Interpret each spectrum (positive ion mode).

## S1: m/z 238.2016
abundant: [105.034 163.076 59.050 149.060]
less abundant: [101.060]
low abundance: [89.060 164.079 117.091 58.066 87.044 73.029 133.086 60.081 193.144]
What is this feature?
Ion formula probably C11H28NO4+. This spectrum alone may not be enough to confirm it. Eluted at 124 s.

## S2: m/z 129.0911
abundant: [71.050 [C4H7O+ (C3H6O lost)]]
less abundant: [83.086 [C6H11+ (CH2O2 lost)] 88.953 87.004 113.964 55.018 [C3H3O+ (C4H10O lost)] 97.008 111.081 [C7H11O+ (H2O lost)] 84.045 107.951 55.055 [C4H7+ (C3H6O2 lost)]]
low abundance: [69.070 [C5H9+ (C2H4O2 lost)] 89.940 59.050 [C3H7O+ (C4H6O lost)]]
Which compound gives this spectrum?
Ion C7H13O2+, likely [M+H]+ of C7H12O2; structure open. (p = 0.87). Eluted at 78 s.

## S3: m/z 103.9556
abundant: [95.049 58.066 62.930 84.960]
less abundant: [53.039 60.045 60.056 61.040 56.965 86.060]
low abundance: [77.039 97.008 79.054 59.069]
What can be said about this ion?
Unknown. Eluted at 64 s.

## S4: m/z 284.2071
abundant: [239.149 [C10H23O6+ (C2H7N lost)] 89.060 [C4H9O2+] 133.086 [C6H13O3+] 163.075]
less abundant: [105.034 [C7H5O+] 240.153 266.925 151.097 [C6H15O4+] 224.899 206.888]
low abundance: [164.079 177.112 87.044 [C4H7O2+] 195.123 [C8H19O5+ (C4H11NO lost)]]
Best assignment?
[M+NH4]+ of C12H26O6; best candidate, uncertain: 3,6,9,12,15-Pentaoxaheptadecan-1-ol, CCOCCOCCOCCOCCOCCO. Likely class: Organooxygen compounds. (p = 0.52). Eluted at 57 s.
Ranked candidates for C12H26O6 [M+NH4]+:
  3,6,9,12,15-Pentaoxaheptadecan-1-ol, CCOCCOCCOCCOCCOCCO (0.52)
  something else (0.48)

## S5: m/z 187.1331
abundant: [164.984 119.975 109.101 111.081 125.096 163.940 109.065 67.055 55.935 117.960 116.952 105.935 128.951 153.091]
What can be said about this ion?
Ion C10H19O3+, likely [M+H]+ of C10H18O3; structure open. Much of the strong signal is not assigned to this ion. Eluted at 128 s.

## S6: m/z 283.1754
abundant: [89.060 [C4H9O2+] 163.076 133.086 [C6H13O3+]]
less abundant: [105.034 [C7H5O+] 266.925 87.044 [C4H7O2+]]
low abundance: [177.112 [C8H17O4+] 283.176 [precursor] 265.940 267.884 256.941 95.888 78.084 94.882]
Annotation?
Ion formula probably C12H27O7+. Possibly formed in the source. (p = 0.90). Eluted at 107 s.

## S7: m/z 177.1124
abundant: [101.060 [C5H9O2+ (C3H8O2 lost)]]
less abundant: [128.951 131.975 119.049 105.034 146.962]
low abundance: [115.076 [C6H11O2+ (C2H6O2 lost)] 149.024 135.946 58.066 115.979 107.951 59.050 [C3H7O+] 55.935]
Annotation?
Ion C8H17O4+, likely [M+H]+ of C8H16O4; structure open. (p = 0.85). Eluted at 128 s.

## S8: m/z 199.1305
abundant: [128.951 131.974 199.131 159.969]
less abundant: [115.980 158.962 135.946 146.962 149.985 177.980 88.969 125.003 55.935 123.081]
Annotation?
Small ions: 123.081 C8H11O+. Eluted at 138 s.

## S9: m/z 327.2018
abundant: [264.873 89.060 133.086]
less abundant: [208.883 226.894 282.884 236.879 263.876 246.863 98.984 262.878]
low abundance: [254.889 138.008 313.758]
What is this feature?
Composition C14H31O8+; not identified further. Much of the strong signal is not assigned to this ion. Eluted at 127 s.

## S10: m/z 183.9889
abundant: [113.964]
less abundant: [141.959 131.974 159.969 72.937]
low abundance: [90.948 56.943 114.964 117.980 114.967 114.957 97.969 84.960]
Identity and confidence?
Reads as inorganic or metal-containing ion. (p = 0.80). Eluted at 109 s.

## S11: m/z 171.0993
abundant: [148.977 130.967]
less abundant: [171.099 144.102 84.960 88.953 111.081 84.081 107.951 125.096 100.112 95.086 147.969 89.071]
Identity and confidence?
No confident match or formula. Eluted at 48 s.

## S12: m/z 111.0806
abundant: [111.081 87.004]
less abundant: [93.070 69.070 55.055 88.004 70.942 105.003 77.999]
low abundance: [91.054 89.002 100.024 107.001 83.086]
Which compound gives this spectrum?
Composition C7H11O+; not identified further. Eluted at 140 s.

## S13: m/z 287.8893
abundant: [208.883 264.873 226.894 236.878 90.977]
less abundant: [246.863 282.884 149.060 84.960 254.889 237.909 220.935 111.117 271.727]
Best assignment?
Reads as inorganic or metal-containing ion. (p = 0.80). Eluted at 137 s.

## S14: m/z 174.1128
abundant: [97.065 [C6H9O+ (C2H7NO2 lost)]]
less abundant: [95.086 [C7H11+ (CH5NO3 lost)] 125.003 106.992 139.075 [C8H11O2+ (H2O + NH3 lost)] 111.081 [C7H11O+ (CH5NO2 lost)] 174.113 [precursor] 150.975 69.070 [C5H9+] 67.055 [C5H7+]]
low abundance: [134.003 109.101 152.014 157.086 [C8H13O3+ (NH3 lost)]]
Best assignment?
Ion C8H16NO3+, likely [M+NH4]+ of C8H12O3; structure open. This scan alone may not settle the call. (p = 0.87). Eluted at 78 s.

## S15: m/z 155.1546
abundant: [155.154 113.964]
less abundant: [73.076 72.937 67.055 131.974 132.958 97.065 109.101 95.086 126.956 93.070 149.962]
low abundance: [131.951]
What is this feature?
Ion formula probably C9H19N2+. This spectrum alone may not be enough to confirm it. Eluted at 68 s.

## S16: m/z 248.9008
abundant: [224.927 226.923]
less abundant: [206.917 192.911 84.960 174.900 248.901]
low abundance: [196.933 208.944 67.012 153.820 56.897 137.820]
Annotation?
Reads as inorganic or metal-containing ion. (p = 0.80). Eluted at 97 s.

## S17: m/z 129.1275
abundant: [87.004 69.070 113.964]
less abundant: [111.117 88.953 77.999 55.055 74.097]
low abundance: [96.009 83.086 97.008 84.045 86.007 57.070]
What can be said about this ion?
Ion C8H17O+, likely [M+H]+ of C8H16O; structure open. Much of the strong signal is not assigned to this ion. Eluted at 129 s.

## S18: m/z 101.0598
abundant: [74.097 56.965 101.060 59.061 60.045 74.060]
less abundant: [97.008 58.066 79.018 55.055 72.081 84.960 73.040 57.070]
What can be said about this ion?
Ion C5H9O2+, likely [M+H]+ of C5H8O2; structure open. Much of the strong signal is not assigned to this ion. Eluted at 132 s.

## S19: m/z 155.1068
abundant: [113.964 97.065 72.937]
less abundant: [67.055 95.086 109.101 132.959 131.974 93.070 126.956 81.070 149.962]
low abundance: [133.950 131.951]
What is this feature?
Ion C9H15O2+, likely [M+H]+ of C9H14O2; structure open. Much of the strong signal is not assigned to this ion. Eluted at 88 s.

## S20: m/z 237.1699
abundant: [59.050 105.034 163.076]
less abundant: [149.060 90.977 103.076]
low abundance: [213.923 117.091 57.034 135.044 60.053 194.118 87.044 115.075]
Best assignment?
Ion C11H25O5+, likely [M+H]+ of C11H24O5; structure open. Eluted at 140 s.

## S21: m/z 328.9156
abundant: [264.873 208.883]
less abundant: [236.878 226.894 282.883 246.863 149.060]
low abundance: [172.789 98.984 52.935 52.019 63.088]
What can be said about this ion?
Reads as inorganic or metal-containing ion. (p = 0.80). Eluted at 92 s.

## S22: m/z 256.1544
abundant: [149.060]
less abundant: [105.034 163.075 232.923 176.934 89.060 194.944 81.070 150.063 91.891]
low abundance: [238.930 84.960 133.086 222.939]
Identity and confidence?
Ion C13H22NO4+, likely [M+NH4]+ of C13H18O4; structure open. Much of the strong signal is not assigned to this ion. Eluted at 92 s.

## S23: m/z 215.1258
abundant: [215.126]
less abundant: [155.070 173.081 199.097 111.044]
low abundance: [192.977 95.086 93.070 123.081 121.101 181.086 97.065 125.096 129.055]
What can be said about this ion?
Composition C9H20NaO4+; not identified further. This ion alone may not settle the call. Eluted at 119 s.

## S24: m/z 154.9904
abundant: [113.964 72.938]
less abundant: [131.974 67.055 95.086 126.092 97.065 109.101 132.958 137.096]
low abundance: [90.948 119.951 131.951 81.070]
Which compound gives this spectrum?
Probably not a sample metabolite as such: iron adduct ion, FeC4H7N2O+. (p = 0.94). Eluted at 137 s.

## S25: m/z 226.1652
abundant: [103.076 [C5H11O2+] 59.050 [C3H7O+] 89.060 [C4H9O2+] 209.139 [C9H21O5+ (NH3 lost)] 149.060 90.977]
less abundant: [133.086 [C6H13O3+ (C3H11NO2 lost)] 105.034 87.044 [C4H7O2+] 147.102 [C7H15O3+ (C2H9NO2 lost)] 93.070 [C7H9+] 163.941 104.079 113.964]
Best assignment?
Tentatively COCCOCCOCCOCCO or a related isomer (C9H20O5, [M+NH4]+). Likely class: Organooxygen compounds. (p = 0.53). Eluted at 82 s.
Ranked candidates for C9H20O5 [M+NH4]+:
  COCCOCCOCCOCCO (0.42)
  something else (0.58)

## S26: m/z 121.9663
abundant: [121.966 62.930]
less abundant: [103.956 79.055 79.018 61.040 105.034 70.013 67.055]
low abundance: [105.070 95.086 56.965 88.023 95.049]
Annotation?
Mass differences fit H2O to 103.956. Eluted at 114 s.

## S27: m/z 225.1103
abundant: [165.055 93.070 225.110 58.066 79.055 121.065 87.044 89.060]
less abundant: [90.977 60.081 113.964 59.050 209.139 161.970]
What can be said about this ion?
Ion formula probably C10H18NaO4+. This spectrum alone may not be enough to confirm it. Eluted at 64 s.

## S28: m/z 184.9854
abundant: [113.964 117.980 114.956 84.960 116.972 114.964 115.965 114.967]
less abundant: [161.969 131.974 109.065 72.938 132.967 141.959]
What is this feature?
Reads as inorganic or metal-containing ion. (p = 0.80). Eluted at 120 s.

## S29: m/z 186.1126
abundant: [109.065 [C7H9O+ (C2H7NO2 lost)]]
less abundant: [123.081 [C8H11O+ (CH5NO2 lost)] 169.086 [C9H13O3+ (NH3 lost)] 81.070 [C6H9+] 116.952 119.975 109.101 [C8H13+ (CH3NO3 lost)] 163.940 164.984 55.935 118.967 128.951 111.081 [C7H11O+ (C2H5NO2 lost)] 111.044 [C6H7O2+ (C3H9NO lost)]]
What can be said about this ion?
Ion formula probably C9H16NO3+. (p = 0.81). Eluted at 137 s.

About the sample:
Mass spectrometer: Q Exactive
Study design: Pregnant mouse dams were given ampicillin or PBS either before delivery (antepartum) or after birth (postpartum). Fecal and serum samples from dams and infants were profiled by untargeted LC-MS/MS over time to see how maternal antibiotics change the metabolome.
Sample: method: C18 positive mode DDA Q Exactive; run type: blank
Data set: Maternal Infant Mouse Antibiotics
Accession: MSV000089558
